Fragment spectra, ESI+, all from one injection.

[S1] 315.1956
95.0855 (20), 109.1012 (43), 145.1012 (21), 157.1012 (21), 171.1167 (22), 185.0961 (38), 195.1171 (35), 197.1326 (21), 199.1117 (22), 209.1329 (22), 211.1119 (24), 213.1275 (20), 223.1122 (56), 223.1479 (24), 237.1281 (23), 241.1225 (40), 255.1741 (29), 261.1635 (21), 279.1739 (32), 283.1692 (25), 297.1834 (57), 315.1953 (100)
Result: Ion formula C20H27O3+; adduct and structure open. Observed at 9.9 min.
Peaks:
m/z 95.0855 C7H11+
m/z 109.1012 C8H13+
m/z 157.1012 C12H13+
m/z 171.1167 C13H15+
m/z 185.0961 C13H13O+
m/z 195.1171 C15H15+
m/z 197.1326 C15H17+
m/z 199.1117 C14H15O+
m/z 209.1329 C16H17+
m/z 211.1119 C15H15O+
m/z 213.1275 C15H17O+
m/z 223.1479 C17H19+ loss of C3H8O3
m/z 237.1281 C17H17O+ loss of C3H10O2
m/z 241.1225 C16H17O2+ loss of C4H10O
m/z 255.1741 C18H23O+ loss of C2H4O2
m/z 261.1635 C20H21+ loss of 3 H2O
m/z 279.1739 C20H23O+ loss of 2 H2O
m/z 283.1692 C19H23O2+ loss of CH4O
m/z 315.1953 C20H27O3+ (precursor)

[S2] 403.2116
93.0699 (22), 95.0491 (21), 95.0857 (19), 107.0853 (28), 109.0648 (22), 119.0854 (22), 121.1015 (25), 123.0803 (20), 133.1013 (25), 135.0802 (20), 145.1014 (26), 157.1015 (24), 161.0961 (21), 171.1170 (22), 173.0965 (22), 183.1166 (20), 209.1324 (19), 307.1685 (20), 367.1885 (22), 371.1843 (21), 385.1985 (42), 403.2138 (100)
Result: Ion formula C23H31O6+; adduct and structure open. Observed at 8.8 min.
Peaks:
m/z 93.0699 C7H9+
m/z 95.0491 C6H7O+
m/z 95.0857 C7H11+
m/z 107.0853 C8H11+
m/z 109.0648 C7H9O+
m/z 119.0854 C9H11+
m/z 121.1015 C9H13+
m/z 123.0803 C8H11O+
m/z 135.0802 C9H11O+
m/z 157.1015 C12H13+
m/z 161.0961 C11H13O+
m/z 171.1170 C13H15+
m/z 173.0965 C12H13O+
m/z 183.1166 C14H15+
m/z 209.1324 C16H17+
m/z 307.1685 C21H23O2+ loss of C2H8O4
m/z 371.1843 C22H27O5+ loss of CH4O
m/z 403.2138 C23H31O6+ (precursor)

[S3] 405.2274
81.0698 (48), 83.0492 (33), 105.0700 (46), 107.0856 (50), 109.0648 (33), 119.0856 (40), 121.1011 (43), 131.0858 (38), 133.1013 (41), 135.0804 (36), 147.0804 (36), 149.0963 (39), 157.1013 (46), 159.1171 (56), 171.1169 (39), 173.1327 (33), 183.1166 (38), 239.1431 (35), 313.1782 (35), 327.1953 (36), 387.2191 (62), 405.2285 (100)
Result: Likely formula C23H32O6 ([M+H]+, ion C23H33O6+). Observed at 9.0 min.
Peaks:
m/z 81.0698 C6H9+
m/z 83.0492 C5H7O+
m/z 105.0700 C8H9+
m/z 107.0856 C8H11+
m/z 109.0648 C7H9O+
m/z 119.0856 C9H11+
m/z 121.1011 C9H13+
m/z 131.0858 C10H11+
m/z 135.0804 C9H11O+
m/z 147.0804 C10H11O+
m/z 149.0963 C10H13O+
m/z 157.1013 C12H13+
m/z 159.1171 C12H15+
m/z 171.1169 C13H15+
m/z 173.1327 C13H17+
m/z 183.1166 C14H15+
m/z 239.1431 C17H19O+
m/z 327.1953 C21H27O3+ loss of C2H6O3
m/z 405.2285 C23H33O6+ (precursor)
Ranked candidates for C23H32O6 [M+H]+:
Atranone P, COC1=C(C(C)C)C2CC=C(C)C3OC(=O)CC3C(=O)C(C)CCC2(C)OC1=O 8%
C=C(C)C1C=CC(C)C(=O)C23CC(C)C(OC(C)=O)C2(C=C(C)C(O)C1OC)O3 7%
COC1=CC(C)C2CC3OC(=O)CC4(O)C(C)C5CCOC5C(C2(C)C1=O)C34C 3%
other 82%

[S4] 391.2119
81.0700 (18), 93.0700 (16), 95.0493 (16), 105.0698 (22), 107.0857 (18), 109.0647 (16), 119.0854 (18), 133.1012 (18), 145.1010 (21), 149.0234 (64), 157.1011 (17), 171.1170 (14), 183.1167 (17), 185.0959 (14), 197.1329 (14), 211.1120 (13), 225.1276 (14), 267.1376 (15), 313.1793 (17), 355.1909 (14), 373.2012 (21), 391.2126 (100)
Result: Ion formula C22H31O6+; adduct and structure open. This scan alone may not settle the call. Observed at 8.4 min.
Peaks:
m/z 81.0700 C6H9+
m/z 93.0700 C7H9+
m/z 95.0493 C6H7O+
m/z 105.0698 C8H9+
m/z 107.0857 C8H11+
m/z 109.0647 C7H9O+
m/z 119.0854 C9H11+
m/z 149.0234 C8H5O3+
m/z 157.1011 C12H13+
m/z 171.1170 C13H15+
m/z 183.1167 C14H15+
m/z 185.0959 C13H13O+
m/z 197.1329 C15H17+
m/z 211.1120 C15H15O+
m/z 225.1276 C16H17O+
m/z 313.1793 C20H25O3+ loss of C2H6O3
m/z 355.1909 C22H27O4+ loss of 2 H2O
m/z 373.2012 C22H29O5+ loss of H2O
m/z 391.2126 C22H31O6+ (precursor)

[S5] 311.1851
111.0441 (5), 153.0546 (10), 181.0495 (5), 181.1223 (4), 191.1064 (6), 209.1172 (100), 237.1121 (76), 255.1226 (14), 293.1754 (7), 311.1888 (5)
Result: Likely formula C17H26O5 ([M+H]+, ion C17H27O5+). Observed at 9.2 min.
Peaks:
m/z 111.0441 C6H7O2+
m/z 153.0546 C8H9O3+
m/z 181.0495 C9H9O4+
m/z 191.1064 C12H15O2+
m/z 209.1172 C12H17O3+
m/z 237.1121 C13H17O4+ loss of C4H10O
m/z 255.1226 C13H19O5+ loss of C4H8
m/z 293.1754 C17H25O4+ loss of H2O
m/z 311.1888 C17H27O5+ (precursor)

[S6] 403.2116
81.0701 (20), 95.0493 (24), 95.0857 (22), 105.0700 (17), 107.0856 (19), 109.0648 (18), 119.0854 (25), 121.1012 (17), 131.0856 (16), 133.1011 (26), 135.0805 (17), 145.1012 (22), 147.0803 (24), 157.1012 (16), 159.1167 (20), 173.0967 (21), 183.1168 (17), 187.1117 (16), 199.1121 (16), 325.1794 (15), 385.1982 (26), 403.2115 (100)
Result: Likely formula C23H30O6 ([M+H]+, ion C23H31O6+). Observed at 9.2 min.
Peaks:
m/z 81.0701 C6H9+
m/z 95.0493 C6H7O+
m/z 95.0857 C7H11+
m/z 105.0700 C8H9+
m/z 107.0856 C8H11+
m/z 109.0648 C7H9O+
m/z 119.0854 C9H11+
m/z 121.1012 C9H13+
m/z 131.0856 C10H11+
m/z 135.0805 C9H11O+
m/z 147.0803 C10H11O+
m/z 157.1012 C12H13+
m/z 159.1167 C12H15+
m/z 173.0967 C12H13O+
m/z 183.1168 C14H15+
m/z 187.1117 C13H15O+
m/z 199.1121 C14H15O+
m/z 325.1794 C21H25O3+ loss of C2H6O3
m/z 403.2115 C23H31O6+ (precursor)

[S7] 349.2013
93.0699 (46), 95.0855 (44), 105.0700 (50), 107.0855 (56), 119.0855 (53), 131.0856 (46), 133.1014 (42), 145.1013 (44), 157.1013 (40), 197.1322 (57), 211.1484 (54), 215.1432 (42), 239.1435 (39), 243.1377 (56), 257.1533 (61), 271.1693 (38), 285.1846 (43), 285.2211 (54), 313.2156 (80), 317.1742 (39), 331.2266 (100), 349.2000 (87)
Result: Likely formula C20H28O5 ([M+H]+, ion C20H29O5+). Observed at 10.0 min.
Peaks:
m/z 93.0699 C7H9+
m/z 95.0855 C7H11+
m/z 105.0700 C8H9+
m/z 107.0855 C8H11+
m/z 119.0855 C9H11+
m/z 131.0856 C10H11+
m/z 157.1013 C12H13+
m/z 197.1322 C15H17+
m/z 211.1484 C16H19+
m/z 215.1432 C15H19O+
m/z 239.1435 C17H19O+
m/z 243.1377 C16H19O2+
m/z 257.1533 C17H21O2+ loss of C3H8O3
m/z 271.1693 C18H23O2+ loss of C2H6O3
m/z 285.1846 C19H25O2+ loss of CH2O2 + H2O
m/z 317.1742 C19H25O4+ loss of CH4O
m/z 349.2000 C20H29O5+ (precursor)

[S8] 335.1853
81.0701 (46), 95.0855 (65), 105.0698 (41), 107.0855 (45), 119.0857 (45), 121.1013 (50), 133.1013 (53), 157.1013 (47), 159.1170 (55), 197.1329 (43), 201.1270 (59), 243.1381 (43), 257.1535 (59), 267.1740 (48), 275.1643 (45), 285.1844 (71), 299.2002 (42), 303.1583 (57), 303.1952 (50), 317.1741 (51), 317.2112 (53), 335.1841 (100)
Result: Ion formula C19H27O5+; adduct and structure open. Observed at 9.2 min.
Peaks:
m/z 81.0701 C6H9+
m/z 95.0855 C7H11+
m/z 105.0698 C8H9+
m/z 107.0855 C8H11+
m/z 119.0857 C9H11+
m/z 121.1013 C9H13+
m/z 157.1013 C12H13+
m/z 159.1170 C12H15+
m/z 197.1329 C15H17+
m/z 201.1270 C14H17O+
m/z 243.1381 C16H19O2+ loss of C3H8O3
m/z 257.1535 C17H21O2+ loss of C2H6O3
m/z 275.1643 C17H23O3+ loss of C2H4O2
m/z 303.1583 C18H23O4+ loss of CH4O
m/z 317.1741 C19H25O4+ loss of H2O
m/z 335.1841 C19H27O5+ (precursor)

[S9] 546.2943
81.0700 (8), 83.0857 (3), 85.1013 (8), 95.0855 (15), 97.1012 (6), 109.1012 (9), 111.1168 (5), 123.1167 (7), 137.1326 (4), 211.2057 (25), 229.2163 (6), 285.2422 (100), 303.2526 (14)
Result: Tentatively the lipid SQMG 14:0 (C23H44O11S, [M+NH4]+). Observed at 9.7 min.
Peaks:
m/z 81.0700 C6H9+
m/z 85.1013 C6H13+
m/z 95.0855 C7H11+
m/z 97.1012 C7H13+
m/z 109.1012 C8H13+
m/z 111.1168 C8H15+
m/z 123.1167 C9H15+
m/z 211.2057 C14H27O+
m/z 229.2163 C14H29O2+
m/z 285.2422 C17H33O3+
m/z 303.2526 C17H35O4+

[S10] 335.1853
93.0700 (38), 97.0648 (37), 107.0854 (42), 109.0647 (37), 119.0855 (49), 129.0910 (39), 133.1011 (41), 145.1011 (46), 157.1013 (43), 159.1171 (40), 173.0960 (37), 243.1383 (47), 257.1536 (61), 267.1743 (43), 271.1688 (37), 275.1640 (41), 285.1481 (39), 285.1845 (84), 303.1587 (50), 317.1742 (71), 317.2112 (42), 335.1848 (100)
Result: Ion formula C19H27O5+; adduct and structure open. Observed at 8.4 min.
Peaks:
m/z 93.0700 C7H9+
m/z 97.0648 C6H9O+
m/z 107.0854 C8H11+
m/z 109.0647 C7H9O+
m/z 119.0855 C9H11+
m/z 129.0910 C7H13O2+
m/z 157.1013 C12H13+
m/z 159.1171 C12H15+
m/z 173.0960 C12H13O+
m/z 243.1383 C16H19O2+ loss of C3H8O3
m/z 257.1536 C17H21O2+ loss of C2H6O3
m/z 271.1688 C18H23O2+ loss of CH2O2 + H2O
m/z 275.1640 C17H23O3+ loss of C2H4O2
m/z 285.1481 C18H21O3+ loss of CH6O2
m/z 303.1587 C18H23O4+ loss of CH4O
m/z 317.1742 C19H25O4+ loss of H2O
m/z 335.1848 C19H27O5+ (precursor)

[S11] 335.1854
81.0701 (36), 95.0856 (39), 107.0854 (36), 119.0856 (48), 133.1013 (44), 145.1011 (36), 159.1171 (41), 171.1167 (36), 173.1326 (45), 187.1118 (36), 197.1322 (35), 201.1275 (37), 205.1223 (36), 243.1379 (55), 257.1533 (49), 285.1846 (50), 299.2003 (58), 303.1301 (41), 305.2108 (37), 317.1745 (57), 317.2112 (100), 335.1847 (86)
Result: Ion formula C19H27O5+; adduct and structure open. Observed at 8.1 min.
Peaks:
m/z 81.0701 C6H9+
m/z 95.0856 C7H11+
m/z 107.0854 C8H11+
m/z 119.0856 C9H11+
m/z 159.1171 C12H15+
m/z 171.1167 C13H15+
m/z 173.1326 C13H17+
m/z 187.1118 C13H15O+
m/z 197.1322 C15H17+
m/z 201.1275 C14H17O+
m/z 205.1223 C13H17O2+
m/z 243.1379 C16H19O2+ loss of C3H8O3
m/z 257.1533 C17H21O2+ loss of C2H6O3
m/z 317.1745 C19H25O4+ loss of H2O
m/z 335.1847 C19H27O5+ (precursor)

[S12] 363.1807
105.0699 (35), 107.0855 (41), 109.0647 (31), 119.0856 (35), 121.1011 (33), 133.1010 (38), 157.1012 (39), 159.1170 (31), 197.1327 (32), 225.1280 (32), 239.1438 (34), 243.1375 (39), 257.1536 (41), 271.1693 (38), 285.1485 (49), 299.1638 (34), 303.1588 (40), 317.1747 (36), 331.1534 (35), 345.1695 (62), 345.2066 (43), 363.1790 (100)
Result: Likely formula C20H26O6 ([M+H]+, ion C20H27O6+). Observed at 8.2 min.
Peaks:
m/z 105.0699 C8H9+
m/z 107.0855 C8H11+
m/z 109.0647 C7H9O+
m/z 119.0856 C9H11+
m/z 121.1011 C9H13+
m/z 157.1012 C12H13+
m/z 159.1170 C12H15+
m/z 197.1327 C15H17+
m/z 225.1280 C16H17O+
m/z 239.1438 C17H19O+
m/z 243.1375 C16H19O2+
m/z 257.1536 C17H21O2+
m/z 271.1693 C18H23O2+ loss of C2H4O4
m/z 285.1485 C18H21O3+ loss of C2H6O3
m/z 299.1638 C19H23O3+ loss of CH2O2 + H2O
m/z 303.1588 C18H23O4+ loss of C2H4O2
m/z 317.1747 C19H25O4+ loss of CH2O2
m/z 331.1534 C19H23O5+ loss of CH4O
m/z 345.1695 C20H25O5+ loss of H2O
m/z 363.1790 C20H27O6+ (precursor)

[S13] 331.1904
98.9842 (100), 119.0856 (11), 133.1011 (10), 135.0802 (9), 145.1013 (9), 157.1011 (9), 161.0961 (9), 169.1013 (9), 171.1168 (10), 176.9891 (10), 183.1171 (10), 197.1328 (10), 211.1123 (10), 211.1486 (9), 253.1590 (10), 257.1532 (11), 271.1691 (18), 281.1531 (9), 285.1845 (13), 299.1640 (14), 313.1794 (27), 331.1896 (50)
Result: Ion formula C20H27O4+; adduct and structure open. Observed at 9.3 min.
Peaks:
m/z 119.0856 C9H11+
m/z 135.0802 C9H11O+
m/z 157.1011 C12H13+
m/z 161.0961 C11H13O+
m/z 169.1013 C13H13+
m/z 171.1168 C13H15+
m/z 183.1171 C14H15+
m/z 197.1328 C15H17+
m/z 211.1123 C15H15O+
m/z 211.1486 C16H19+
m/z 253.1590 C18H21O+ loss of C2H6O3
m/z 257.1532 C17H21O2+ loss of C3H6O2
m/z 271.1691 C18H23O2+ loss of C2H4O2
m/z 281.1531 C19H21O2+ loss of CH6O2
m/z 285.1845 C19H25O2+ loss of CH2O2
m/z 299.1640 C19H23O3+ loss of CH4O
m/z 313.1794 C20H25O3+ loss of H2O
m/z 331.1896 C20H27O4+ (precursor)

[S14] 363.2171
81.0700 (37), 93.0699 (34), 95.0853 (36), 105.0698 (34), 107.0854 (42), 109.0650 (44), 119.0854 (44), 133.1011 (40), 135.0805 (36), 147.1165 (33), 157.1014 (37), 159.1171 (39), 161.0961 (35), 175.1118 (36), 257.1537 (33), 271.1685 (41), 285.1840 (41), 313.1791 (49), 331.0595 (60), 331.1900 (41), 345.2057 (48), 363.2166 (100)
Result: Ion formula C21H31O5+; adduct and structure open. Observed at 9.5 min.
Peaks:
m/z 81.0700 C6H9+
m/z 93.0699 C7H9+
m/z 95.0853 C7H11+
m/z 105.0698 C8H9+
m/z 107.0854 C8H11+
m/z 109.0650 C7H9O+
m/z 119.0854 C9H11+
m/z 135.0805 C9H11O+
m/z 147.1165 C11H15+
m/z 157.1014 C12H13+
m/z 159.1171 C12H15+
m/z 161.0961 C11H13O+
m/z 175.1118 C12H15O+
m/z 257.1537 C17H21O2+
m/z 271.1685 C18H23O2+ loss of C3H8O3
m/z 285.1840 C19H25O2+ loss of C2H6O3
m/z 313.1791 C20H25O3+ loss of CH6O2
m/z 331.1900 C20H27O4+ loss of CH4O
m/z 345.2057 C21H29O4+ loss of H2O
m/z 363.2166 C21H31O5+ (precursor)

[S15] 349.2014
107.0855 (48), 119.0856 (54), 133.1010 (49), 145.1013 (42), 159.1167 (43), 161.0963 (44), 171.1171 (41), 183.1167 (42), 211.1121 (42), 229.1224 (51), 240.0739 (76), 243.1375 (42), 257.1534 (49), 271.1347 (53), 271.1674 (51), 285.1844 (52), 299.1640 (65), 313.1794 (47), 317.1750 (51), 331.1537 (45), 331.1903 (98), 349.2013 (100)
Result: Likely formula C20H28O5 ([M+H]+, ion C20H29O5+). Observed at 8.2 min.
Peaks:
m/z 107.0855 C8H11+
m/z 119.0856 C9H11+
m/z 159.1167 C12H15+
m/z 161.0963 C11H13O+
m/z 171.1171 C13H15+
m/z 183.1167 C14H15+
m/z 229.1224 C15H17O2+
m/z 243.1375 C16H19O2+
m/z 257.1534 C17H21O2+ loss of C3H8O3
m/z 285.1844 C19H25O2+ loss of CH2O2 + H2O
m/z 299.1640 C19H23O3+ loss of CH6O2
m/z 313.1794 C20H25O3+ loss of 2 H2O
m/z 317.1750 C19H25O4+ loss of CH4O
m/z 331.1903 C20H27O4+ loss of H2O
m/z 349.2013 C20H29O5+ (precursor)

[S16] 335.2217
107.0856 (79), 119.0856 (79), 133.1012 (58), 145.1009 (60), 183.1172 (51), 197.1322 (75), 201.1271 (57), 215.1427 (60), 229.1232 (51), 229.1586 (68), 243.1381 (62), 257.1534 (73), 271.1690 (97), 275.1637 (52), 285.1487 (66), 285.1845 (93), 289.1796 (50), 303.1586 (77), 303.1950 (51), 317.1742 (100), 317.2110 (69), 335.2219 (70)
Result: Likely formula C20H30O4 ([M+H]+, ion C20H31O4+). Observed at 9.0 min.
Peaks:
m/z 107.0856 C8H11+
m/z 119.0856 C9H11+
m/z 183.1172 C14H15+
m/z 201.1271 C14H17O+
m/z 215.1427 C15H19O+
m/z 229.1586 C16H21O+
m/z 257.1534 C17H21O2+ loss of C3H10O2
m/z 271.1690 C18H23O2+ loss of C2H8O2
m/z 275.1637 C17H23O3+ loss of C3H8O
m/z 285.1845 C19H25O2+ loss of CH6O2
m/z 289.1796 C18H25O3+ loss of C2H6O
m/z 303.1950 C19H27O3+ loss of CH4O
m/z 317.2110 C20H29O3+ loss of H2O
m/z 335.2219 C20H31O4+ (precursor)

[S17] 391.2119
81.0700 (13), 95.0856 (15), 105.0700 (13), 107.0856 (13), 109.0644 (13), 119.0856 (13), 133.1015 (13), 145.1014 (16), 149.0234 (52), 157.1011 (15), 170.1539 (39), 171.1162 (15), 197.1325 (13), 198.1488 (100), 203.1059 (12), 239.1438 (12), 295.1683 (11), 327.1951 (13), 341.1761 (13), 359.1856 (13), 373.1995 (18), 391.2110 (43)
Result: Likely formula C22H30O6 ([M+H]+, ion C22H31O6+). Observed at 8.7 min.
Peaks:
m/z 81.0700 C6H9+
m/z 95.0856 C7H11+
m/z 105.0700 C8H9+
m/z 107.0856 C8H11+
m/z 109.0644 C7H9O+
m/z 119.0856 C9H11+
m/z 149.0234 C8H5O3+
m/z 157.1011 C12H13+
m/z 171.1162 C13H15+
m/z 197.1325 C15H17+
m/z 203.1059 C13H15O2+
m/z 239.1438 C17H19O+
m/z 295.1683 C20H23O2+ loss of C2H8O4
m/z 327.1951 C21H27O3+ loss of CH2O2 + H2O
m/z 341.1761 C21H25O4+ loss of CH6O2
m/z 359.1856 C21H27O5+ loss of CH4O
m/z 373.1995 C22H29O5+ loss of H2O
m/z 391.2110 C22H31O6+ (precursor)

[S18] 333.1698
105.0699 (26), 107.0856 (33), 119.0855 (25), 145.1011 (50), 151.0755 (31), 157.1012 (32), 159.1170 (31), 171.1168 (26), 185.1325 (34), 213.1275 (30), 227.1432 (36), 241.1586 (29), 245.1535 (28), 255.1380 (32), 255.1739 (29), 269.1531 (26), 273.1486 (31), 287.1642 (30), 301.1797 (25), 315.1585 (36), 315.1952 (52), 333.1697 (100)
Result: Ion formula C19H25O5+; adduct and structure open. Observed at 8.2 min.
Peaks:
m/z 105.0699 C8H9+
m/z 107.0856 C8H11+
m/z 119.0855 C9H11+
m/z 151.0755 C9H11O2+
m/z 157.1012 C12H13+
m/z 159.1170 C12H15+
m/z 171.1168 C13H15+
m/z 185.1325 C14H17+
m/z 213.1275 C15H17O+
m/z 227.1432 C16H19O+
m/z 241.1586 C17H21O+ loss of C2H4O4
m/z 245.1535 C16H21O2+ loss of C3H4O3
m/z 255.1380 C17H19O2+ loss of C2H6O3
m/z 255.1739 C18H23O+ loss of CH2O4
m/z 269.1531 C18H21O2+ loss of CH2O2 + H2O
m/z 273.1486 C17H21O3+ loss of C2H4O2
m/z 287.1642 C18H23O3+ loss of CH2O2
m/z 315.1585 C19H23O4+ loss of H2O
m/z 333.1697 C19H25O5+ (precursor)

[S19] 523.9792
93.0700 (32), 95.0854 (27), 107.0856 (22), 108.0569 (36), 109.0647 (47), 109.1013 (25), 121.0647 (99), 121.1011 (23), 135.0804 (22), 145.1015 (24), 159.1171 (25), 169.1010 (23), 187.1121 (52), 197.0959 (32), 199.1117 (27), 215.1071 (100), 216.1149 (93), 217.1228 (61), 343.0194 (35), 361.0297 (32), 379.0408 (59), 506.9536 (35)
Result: Mass differences fit NH3 to 506.9536. Fragments with one fitting formula: 169.1010 C13H13+, 159.1171 C12H15+, 135.0804 C9H11O+, 121.1011 C9H13+, 121.0647 C8H9O+, 109.1013 C8H13+, 109.0647 C7H9O+, 107.0856 C8H11+, 95.0854 C7H11+, 93.0700 C7H9+. Formula candidates: C16H19BrN3O8S2+, score 0.39. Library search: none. Observed at 9.4 min.

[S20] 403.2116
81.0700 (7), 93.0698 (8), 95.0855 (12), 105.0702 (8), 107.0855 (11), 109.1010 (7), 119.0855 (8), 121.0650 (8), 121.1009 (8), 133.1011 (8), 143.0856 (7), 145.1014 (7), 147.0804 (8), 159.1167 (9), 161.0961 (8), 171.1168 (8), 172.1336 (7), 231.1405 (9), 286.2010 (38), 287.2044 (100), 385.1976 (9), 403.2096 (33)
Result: Ion formula probably C23H31O6+. Some main peaks are unassigned, so the spectrum may be mixed. Observed at 9.5 min.

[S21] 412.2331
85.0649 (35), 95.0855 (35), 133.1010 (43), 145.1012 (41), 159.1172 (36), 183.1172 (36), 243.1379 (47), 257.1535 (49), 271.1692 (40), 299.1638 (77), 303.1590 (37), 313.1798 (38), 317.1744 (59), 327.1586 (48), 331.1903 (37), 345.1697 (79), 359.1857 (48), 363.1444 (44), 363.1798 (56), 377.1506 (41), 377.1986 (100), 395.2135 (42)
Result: Likely formula C21H30O7 ([M+NH4]+, ion C21H34NO7+). Observed at 8.2 min.
Peaks:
m/z 85.0649 C5H9O+
m/z 95.0855 C7H11+
m/z 159.1172 C12H15+
m/z 183.1172 C14H15+
m/z 271.1692 C18H23O2+
m/z 299.1638 C19H23O3+
m/z 303.1590 C18H23O4+
m/z 313.1798 C20H25O3+ loss of CH9NO4
m/z 317.1744 C19H25O4+ loss of C2H9NO3
m/z 327.1586 C20H23O4+ loss of CH11NO3
m/z 331.1903 C20H27O4+ loss of CH7NO3
m/z 345.1697 C20H25O5+ loss of CH9NO2
m/z 359.1857 C21H27O5+ loss of 2 H2O + NH3
m/z 363.1798 C20H27O6+ loss of CH7NO

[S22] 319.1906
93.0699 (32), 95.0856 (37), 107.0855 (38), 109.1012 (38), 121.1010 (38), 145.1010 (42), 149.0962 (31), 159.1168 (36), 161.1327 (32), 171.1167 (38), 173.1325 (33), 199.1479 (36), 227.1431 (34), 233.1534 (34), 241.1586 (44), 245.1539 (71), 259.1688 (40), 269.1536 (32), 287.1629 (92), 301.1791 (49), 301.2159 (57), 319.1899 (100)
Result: Ion formula C19H27O4+; adduct and structure open. Observed at 9.9 min.
Peaks:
m/z 93.0699 C7H9+
m/z 95.0856 C7H11+
m/z 107.0855 C8H11+
m/z 109.1012 C8H13+
m/z 121.1010 C9H13+
m/z 149.0962 C10H13O+
m/z 159.1168 C12H15+
m/z 161.1327 C12H17+
m/z 171.1167 C13H15+
m/z 173.1325 C13H17+
m/z 199.1479 C15H19+
m/z 227.1431 C16H19O+ loss of C3H8O3
m/z 233.1534 C15H21O2+ loss of C4H6O2
m/z 241.1586 C17H21O+ loss of C2H6O3
m/z 245.1539 C16H21O2+ loss of C3H6O2
m/z 259.1688 C17H23O2+ loss of C2H4O2
m/z 269.1536 C18H21O2+ loss of CH6O2
m/z 301.1791 C19H25O3+ loss of H2O
m/z 319.1899 C19H27O4+ (precursor)

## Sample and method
Source given for the study: environmental samples
MS platform: Q Exactive
Extract: solid phase extraction (PPL), methanol
Method: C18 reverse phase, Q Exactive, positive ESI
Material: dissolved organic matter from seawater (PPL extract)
Title: Lab ETNP 2017 and 2018
